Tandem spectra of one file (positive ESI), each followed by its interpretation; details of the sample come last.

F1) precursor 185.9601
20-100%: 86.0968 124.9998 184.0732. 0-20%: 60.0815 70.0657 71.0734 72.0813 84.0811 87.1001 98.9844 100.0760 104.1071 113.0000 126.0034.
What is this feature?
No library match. No formula scored well. Retention 23 s.

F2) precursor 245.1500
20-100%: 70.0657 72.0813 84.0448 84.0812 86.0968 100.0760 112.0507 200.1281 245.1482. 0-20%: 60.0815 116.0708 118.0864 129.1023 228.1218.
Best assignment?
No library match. No formula scored well. Mass differences fit CH3NO to 200.1281. By mass alone: 118.0864 C5H12NO2+, 116.0708 C5H10NO2+, 100.0760 C5H10NO+, 86.0968 C5H12N+, 84.0812 C5H10N+, 84.0448 C4H6NO+, 72.0813 C4H10N+, 70.0657 C4H8N+, 60.0815 C3H10N+. Often a marker: 86.0968 (leucine or isoleucine immonium), 84.0812 (lysine or pipecolate immonium), 84.0448 (glutamate or glutamine fragment); isomers are possible. Retention 27 s.

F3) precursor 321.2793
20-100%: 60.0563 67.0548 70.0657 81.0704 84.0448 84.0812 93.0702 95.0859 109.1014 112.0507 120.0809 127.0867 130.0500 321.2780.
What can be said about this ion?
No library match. No formula scored well. By mass alone: 120.0809 C8H10N+, 112.0507 C4H6N3O+, 109.1014 C8H13+, 95.0859 C7H11+, 93.0702 C7H9+, 84.0812 C5H10N+, 84.0448 C4H6NO+, 81.0704 C6H9+, 70.0657 C4H8N+, 67.0548 C5H7+. Often a marker: 120.0809 (phenylalanine immonium), 84.0812 (lysine or pipecolate immonium), 84.0448 (glutamate or glutamine fragment); isomers are possible. Retention 28 s.

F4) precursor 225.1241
20-100%: 67.0548 [C5H7+ (loss of C6H10N2O3)] 70.0657 [C4H8N+ (loss of C7H9NO3)] 72.0813 [C4H10N+ (loss of C7H7NO3)] 84.0449 [C4H6NO+ (loss of C7H11NO2)] 84.0812 [C5H10N+ (loss of C6H7NO3)] 86.0969 [C5H12N+ (loss of C6H5NO3)] 95.0859 [C7H11+ (loss of C4H6N2O3)] 125.0709 [C6H9N2O+ (loss of C5H8O2)] 129.1023 [C6H13N2O+ (loss of C5H4O2)] 178.0723 209.1282 225.1221 [C11H17N2O3+ precursor]. 0-20%: 112.0507 120.0810 [C8H10N+ (loss of C3H7NO3)].
What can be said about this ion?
Best ion formula, uncertain: C11H17N2O3+. A better scan would help confirm this. Confidence 0.79. Retention 30 s.

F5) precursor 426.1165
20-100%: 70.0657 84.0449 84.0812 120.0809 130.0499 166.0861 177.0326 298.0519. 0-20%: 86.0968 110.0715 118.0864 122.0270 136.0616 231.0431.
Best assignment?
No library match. No formula scored well. By mass alone: 130.0499 C5H8NO3+, 120.0809 C8H10N+, 118.0864 C5H12NO2+, 110.0715 C5H8N3+, 86.0968 C5H12N+, 84.0812 C5H10N+, 84.0449 C4H6NO+, 70.0657 C4H8N+. Often a marker: 120.0809 (phenylalanine immonium), 84.0812 (lysine or pipecolate immonium), 84.0449 (glutamate or glutamine fragment); isomers are possible. Retention 31 s.

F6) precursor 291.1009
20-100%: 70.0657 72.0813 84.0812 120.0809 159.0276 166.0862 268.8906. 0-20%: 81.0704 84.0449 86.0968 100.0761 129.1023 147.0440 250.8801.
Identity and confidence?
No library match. No formula scored well. By mass alone: 120.0809 C8H10N+, 100.0761 C5H10NO+, 86.0968 C5H12N+, 84.0812 C5H10N+, 84.0449 C4H6NO+, 81.0704 C6H9+, 72.0813 C4H10N+, 70.0657 C4H8N+. Often a marker: 120.0809 (phenylalanine immonium), 86.0968 (leucine or isoleucine immonium), 84.0812 (lysine or pipecolate immonium); isomers are possible. Retention 34 s.

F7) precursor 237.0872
20-100%: 67.0548 [C5H7+ (loss of C6H6N2O4)] 70.0657 [C4H8N+ (loss of C7H5NO4)] 72.0813 81.0704 [C6H9+ (loss of C5H4N2O4)] 84.0813 [C5H10N+ (loss of C6H3NO4)] 86.0968 95.0859 [C7H11+ (loss of C4H2N2O4)] 107.0494 [C7H7O+ (loss of C4H6N2O3)] 120.0810 [C8H10N+ (loss of C3H3NO4)] 136.0757 [C8H10NO+ (loss of C3H3NO3)] 146.0600 [C9H8NO+ (loss of C2H5NO3)] 174.0548 [C10H8NO2+ (loss of CH5NO2)] 192.1020 220.1326.
Identity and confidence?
Composition C11H13N2O4+; not identified further. Confidence 0.94. Retention 43 s.
Ranked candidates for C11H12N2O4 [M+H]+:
Formylkynurenine, NC(CC(=O)c1ccccc1NC=O)C(=O)O, p=30%
something else, p=70%

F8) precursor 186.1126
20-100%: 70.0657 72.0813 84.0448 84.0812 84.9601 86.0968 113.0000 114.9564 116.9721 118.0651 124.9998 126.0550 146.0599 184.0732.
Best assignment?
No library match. No formula scored well. By mass alone: 86.0968 C5H12N+, 84.0812 C5H10N+, 84.0448 C4H6NO+, 72.0813 C4H10N+, 70.0657 C4H8N+. Often a marker: 84.0812 (lysine or pipecolate immonium), 84.0448 (glutamate or glutamine fragment), 70.0657 (proline immonium); isomers are possible. Retention 44 s.

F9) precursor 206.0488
20-100%: 84.0812 [C5H10N+ (loss of C2H2O4S)] 85.0288 [C4H5O2+ (loss of C3H7NO2S)] 146.0600 188.0704 204.1227. 0-20%: 60.0451 [C2H6NO+ (loss of C5H6O3S)] 60.0814 [C3H10N+ (loss of C4H2O4S)] 70.0657 [C4H8N+ (loss of C3H4O4S)] 100.0218 [C4H6NS+ (loss of C3H6O4)] 117.0698 118.0652 130.0862 [C6H12NO2+ (loss of CO2S)] 145.0494 [C6H9O4+ (loss of CH3NS)] 146.0270 [C5H8NO2S+ (loss of C2H4O2)].
What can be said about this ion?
Best ion formula, uncertain: C7H12NO4S+. Confidence 0.55. Retention 44 s.
Ranked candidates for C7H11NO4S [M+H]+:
O=C(O)CCC1NC(C(=O)O)CS1 (in silico), p=17%
something else, p=83%

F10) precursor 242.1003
20-100%: 70.0657 [C4H8N+ (loss of C5H9NaO5)] 72.0814 [C4H10N+ (loss of C5H7NaO5)] 84.0448 [C4H6NO+ (loss of C5H11NaO4)] 84.0812 [C5H10N+ (loss of C4H7NaO5)] 86.0969 [C5H12N+ (loss of C4H5NaO5)] 98.9845 242.0994 [C9H17NNaO5+ precursor]. 0-20%: 55.0549 [C4H7+ (loss of C5H10NNaO5)] 67.0548 [C5H7+ (loss of C4H10NNaO5)] 82.0656 [C5H8N+ (loss of C4H9NaO5)] 112.0507 128.0706 [C6H10NO2+ (loss of C3H7NaO3)] 129.1023 197.1287.
What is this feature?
Likely formula C9H17NO5 ([M+Na]+, ion C9H17NNaO5+). Class: Carboxylic acids and derivatives. Confidence 0.83. Retention 48 s.
Ranked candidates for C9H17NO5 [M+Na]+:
pantothenic acid, CC(C)(CO)C(O)C(=O)NCCC(=O)O, p=12%
3-[(2,4-dihydroxy-4-methylpentanoyl)amino]propanoic acid, CC(C)(O)CC(O)C(=O)NCCC(=O)O, p=5%
something else, p=83%

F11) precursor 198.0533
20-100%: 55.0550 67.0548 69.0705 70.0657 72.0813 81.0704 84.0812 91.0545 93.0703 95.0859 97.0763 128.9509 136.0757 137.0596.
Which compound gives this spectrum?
Best ion formula, uncertain: C10H9NNaO2+. Another ion of the same compound would help confirm this. Retention 49 s.

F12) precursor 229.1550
20-100%: 70.0657 [C4H8N+ (loss of C7H13NO3)] 84.0812 [C5H10N+ (loss of C6H11NO3)] 85.0288 [C4H5O2+ (loss of C7H16N2O)] 86.0968 [C5H12N+ (loss of C6H9NO3)] 116.0708 [C5H10NO2+ (loss of C6H11NO)] 229.1547 [C11H21N2O3+ precursor]. 0-20%: 69.0704 [C5H9+ (loss of C6H12N2O3)] 72.0813 [C4H10N+ (loss of C7H11NO3)] 110.0715 127.0324 136.9310 154.9416 171.0648 172.9520.
Which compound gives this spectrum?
Likely formula C11H20N2O3 ([M+H]+, ion C11H21N2O3+). Class: Carboxylic acids and derivatives. Confidence 0.77. Retention 54 s.

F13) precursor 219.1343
20-100%: 60.0451 [C2H6NO+ (loss of C7H13NO3)] 72.0813 [C4H10N+ (loss of C5H9NO4)] 84.0813 [C5H10N+ (loss of C4H9NO4)] 132.1019 [C6H14NO2+ (loss of C3H5NO2)] 136.9310 154.9417 172.9528. 0-20%: 56.9654 70.0657 [C4H8N+ (loss of C5H11NO4)] 81.0704 [C6H9+ (loss of C3H10N2O4)] 86.0969 [C5H12N+ (loss of C4H7NO4)] 159.1126 [C7H15N2O2+ (loss of C2H4O2)] 172.1331 219.1334 [C9H19N2O4+ precursor].
What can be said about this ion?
Likely formula C9H18N2O4 ([M+H]+, ion C9H19N2O4+). Confidence 0.95. Retention 69 s.

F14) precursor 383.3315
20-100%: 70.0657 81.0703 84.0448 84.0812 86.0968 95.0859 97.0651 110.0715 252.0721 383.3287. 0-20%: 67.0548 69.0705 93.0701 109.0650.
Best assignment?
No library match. No formula scored well. By mass alone: 110.0715 C5H8N3+, 109.0650 C7H9O+, 97.0651 C6H9O+, 95.0859 C7H11+, 93.0701 C7H9+, 86.0968 C5H12N+, 84.0812 C5H10N+, 84.0448 C4H6NO+, 81.0703 C6H9+, 70.0657 C4H8N+, 69.0705 C5H9+, 67.0548 C5H7+. Often a marker: 110.0715 (histidine immonium), 84.0812 (lysine or pipecolate immonium), 84.0448 (glutamate or glutamine fragment); isomers are possible. Retention 81 s.

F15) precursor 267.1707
20-100%: 55.0549 [C4H7+] 57.0706 [C4H9+] 67.0548 [C5H7+] 69.0704 [C5H9+ (loss of C9H14N2O3)] 70.0657 [C4H8N+ (loss of C10H15NO3)] 72.0813 [C4H10N+ (loss of C10H13NO3)] 81.0703 [C6H9+ (loss of C8H14N2O3)] 83.0860 [C6H11+ (loss of C8H12N2O3)] 84.0812 [C5H10N+ (loss of C9H13NO3)] 95.0858 [C7H11+ (loss of C7H12N2O3)] 136.0618 137.0595 [C8H9O2+ (loss of C6H14N2O)] 250.1433 [C14H20NO3+ (loss of NH3)] 267.1699 [C14H23N2O3+ precursor].
Annotation?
[M+H]+ of C14H22N2O3; best candidate, uncertain: COc1cc(CCC(=O)NCCCCN)ccc1O. Confidence 0.56. Retention 92 s.
Ranked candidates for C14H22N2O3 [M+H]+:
COc1cc(CCC(=O)NCCCCN)ccc1O, p=56%
COc1ccc(CCC(=O)NCCCCN)cc1O (in silico), p=3%
something else, p=41%

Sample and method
Source: Mus musculus
MS platform: Q Exactive Plus
Study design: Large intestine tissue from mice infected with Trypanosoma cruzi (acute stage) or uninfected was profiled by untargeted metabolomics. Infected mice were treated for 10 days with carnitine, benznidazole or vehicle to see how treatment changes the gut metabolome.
Intestine segment position: C
Time: 10 days of treatment
Health: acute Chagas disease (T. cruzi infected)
Material: large intestine tissue
Treatment: benznidazole
Project: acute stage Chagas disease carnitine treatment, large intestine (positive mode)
